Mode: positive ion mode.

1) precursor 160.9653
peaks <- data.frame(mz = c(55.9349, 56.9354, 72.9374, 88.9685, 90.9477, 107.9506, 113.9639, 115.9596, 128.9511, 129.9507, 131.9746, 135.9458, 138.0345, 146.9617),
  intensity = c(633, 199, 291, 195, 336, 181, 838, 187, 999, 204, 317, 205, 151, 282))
Likely iron adduct ion: FeC3H4N3Na+. Elutes at 8.7 min.

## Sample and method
Sample origin: Homo sapiens
Acquired on: Q Exactive
Study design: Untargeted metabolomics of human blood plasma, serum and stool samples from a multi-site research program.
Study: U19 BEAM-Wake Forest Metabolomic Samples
Tags: Serum, Plasma, Fecal
Repository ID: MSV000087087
